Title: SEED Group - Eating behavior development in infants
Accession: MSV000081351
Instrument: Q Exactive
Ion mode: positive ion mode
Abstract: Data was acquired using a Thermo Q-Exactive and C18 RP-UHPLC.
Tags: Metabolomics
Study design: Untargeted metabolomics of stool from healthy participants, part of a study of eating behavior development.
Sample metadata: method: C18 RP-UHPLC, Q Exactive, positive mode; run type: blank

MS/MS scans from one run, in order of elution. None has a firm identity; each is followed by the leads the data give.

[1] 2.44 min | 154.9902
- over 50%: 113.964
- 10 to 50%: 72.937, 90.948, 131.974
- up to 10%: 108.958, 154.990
Reads as inorganic or metal-containing ion.

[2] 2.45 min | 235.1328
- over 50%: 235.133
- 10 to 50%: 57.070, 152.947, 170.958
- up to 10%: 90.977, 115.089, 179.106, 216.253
Ion formula C14H19O3+; adduct and structure open. A better scan would help confirm this.

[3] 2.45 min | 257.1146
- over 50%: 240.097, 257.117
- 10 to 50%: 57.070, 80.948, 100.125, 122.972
Ion formula C14H18NaO3+; adduct and structure open. This ion alone may not settle the call.

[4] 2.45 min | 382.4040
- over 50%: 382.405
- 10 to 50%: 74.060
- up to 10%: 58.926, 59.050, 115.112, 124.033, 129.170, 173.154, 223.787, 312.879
Tentative composition C25H52NO+.

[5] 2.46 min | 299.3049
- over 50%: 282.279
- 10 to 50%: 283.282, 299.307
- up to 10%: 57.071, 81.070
Tentatively N-(2-aminoethyl)hexadecanamide, CCCCCCCCCCCCCCCC(=O)NCCN or a related isomer (C18H38N2O, [M+H]+).
Candidates for C18H38N2O [M+H]+, with the chance of each: N-(2-aminoethyl)hexadecanamide, CCCCCCCCCCCCCCCC(=O)NCCN 60% | other 40%
Peak assignments: 282.279 C18H36NO+ (loss of NH3) | 299.307 precursor

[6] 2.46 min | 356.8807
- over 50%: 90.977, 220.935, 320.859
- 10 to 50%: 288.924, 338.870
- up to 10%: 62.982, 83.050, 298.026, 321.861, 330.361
Reads as inorganic or metal-containing ion.

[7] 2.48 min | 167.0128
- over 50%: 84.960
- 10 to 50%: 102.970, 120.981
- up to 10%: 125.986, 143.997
Reads as inorganic or metal-containing ion.

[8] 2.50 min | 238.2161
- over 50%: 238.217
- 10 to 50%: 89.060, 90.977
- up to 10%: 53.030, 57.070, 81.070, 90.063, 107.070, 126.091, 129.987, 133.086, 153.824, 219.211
Tentative composition C15H28NO+. This spectrum alone may not be enough to confirm it.

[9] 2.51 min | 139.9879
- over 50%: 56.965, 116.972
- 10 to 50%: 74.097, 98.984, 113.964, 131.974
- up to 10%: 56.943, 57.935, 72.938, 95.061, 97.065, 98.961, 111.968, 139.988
Reads as inorganic or metal-containing ion. A better scan would help confirm this.

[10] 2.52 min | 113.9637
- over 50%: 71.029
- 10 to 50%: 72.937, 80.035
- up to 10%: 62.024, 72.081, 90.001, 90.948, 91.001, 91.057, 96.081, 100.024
Reads as iron adduct ion (FeC2H4NO+). A better scan would help confirm this.

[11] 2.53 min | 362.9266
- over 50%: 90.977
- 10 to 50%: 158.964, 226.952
Reads as salt cluster ion (C5H5O10Na6+).

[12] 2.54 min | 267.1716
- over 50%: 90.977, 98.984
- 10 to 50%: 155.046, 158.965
Likely Tributyl phosphate, CCCCOP(=O)(OCCCC)OCCCC or a close isomer (C12H27O4P, [M+H]+).
Candidates for C12H27O4P [M+H]+, with the chance of each: Tributyl phosphate, CCCCOP(=O)(OCCCC)OCCCC 38% | Triisobutyl phosphate, CC(C)COP(=O)(OCC(C)C)OCC(C)C 6% | other 56%
Peak assignments: 98.984 H4O4P+ | 155.046 C4H12O4P+

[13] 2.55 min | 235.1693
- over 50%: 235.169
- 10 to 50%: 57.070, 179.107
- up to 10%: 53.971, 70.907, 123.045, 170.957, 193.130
Likely 3,5-Ditert-butyl-4-hydroxybenzaldehyde, CC(C)(C)c1cc(C=O)cc(C(C)(C)C)c1O (C15H22O2, [M+H]+).
Candidates for C15H22O2 [M+H]+, with the chance of each: 3,5-Ditert-butyl-4-hydroxybenzaldehyde, CC(C)(C)c1cc(C=O)cc(C(C)(C)C)c1O 88% | 3,5-Di-tert-butylsalicylaldehyde, CC(C)(C)c1cc(C=O)c(O)c(C(C)(C)C)c1 6% | other 6%
Peak assignments: 57.070 C4H9+ (piece *C(C)(C)C) | 123.045 C7H7O2+ | 179.107 C11H15O2+ (piece *c1cc(C=O)cc(C(C)(C)C)c1O) | 235.169 precursor

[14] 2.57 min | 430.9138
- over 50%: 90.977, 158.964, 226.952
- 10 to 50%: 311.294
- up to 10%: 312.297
Reads as salt cluster ion (C6H6O12Na7+).

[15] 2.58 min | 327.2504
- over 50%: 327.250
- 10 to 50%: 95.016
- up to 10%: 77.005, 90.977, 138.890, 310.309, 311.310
Ion formula C17H36NaO4+; adduct and structure open. This ion alone may not settle the call.

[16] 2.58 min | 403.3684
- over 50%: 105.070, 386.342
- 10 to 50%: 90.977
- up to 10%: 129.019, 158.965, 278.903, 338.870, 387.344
Precursor loses NH3 to 386.342. Formula candidates: C26H47N2O+ (score 0.95, explains 46%). The first would be C26H46N2O as [M+H]+. If C26H47N2O+: fragment formulas: 386.342 C26H44NO+, 105.070 C8H9+. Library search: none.

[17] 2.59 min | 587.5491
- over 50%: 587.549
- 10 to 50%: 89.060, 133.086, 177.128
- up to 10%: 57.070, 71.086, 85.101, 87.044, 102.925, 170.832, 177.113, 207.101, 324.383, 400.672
Tentatively N-[2-(hexadecanoylamino)ethyl]octadecanamide, CCCCCCCCCCCCCCCCCC(=O)NCCNC(=O)CCCCCCCCCCCCCCC or a related isomer (C36H72N2O2, [M+Na]+). This ion alone may not settle the call.
Peak assignments: 57.070 C4H9+ | 71.086 C5H11+ | 85.101 C6H13+ | 87.044 C4H7O2+ | 177.128 C12H17O+ | 587.549 precursor

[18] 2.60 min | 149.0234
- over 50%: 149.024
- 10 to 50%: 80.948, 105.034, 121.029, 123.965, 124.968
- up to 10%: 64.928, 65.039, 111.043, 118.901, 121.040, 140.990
Tentative composition C8H5O3+.

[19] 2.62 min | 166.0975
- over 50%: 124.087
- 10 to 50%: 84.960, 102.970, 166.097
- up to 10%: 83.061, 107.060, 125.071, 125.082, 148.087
C8H12N3O+; most likely C8H11N3O as [M+H]+. No structure assigned.
Candidates for C8H11N3O [M+H]+, with the chance of each: N-(2,4-diaminophenyl)acetamide, CC(=O)Nc1ccc(N)cc1N 8% | CC(=O)Nc1cnc(C)nc1C (in silico) 5% | N-(2,5-dimethylpyrimidin-4-yl)acetamide, CC(=O)Nc1nc(C)ncc1C (in silico) 3% | other 84%
Peak assignments: 83.061 C4H7N2+ (loss of C4H5NO) | 107.060 C6H7N2+ (loss of C2H5NO) | 124.087 C6H10N3+ (loss of C2H2O) | 125.071 C6H9N2O+ (loss of C2H3N) | 148.087 C8H10N3+ (loss of H2O) | 166.097 precursor
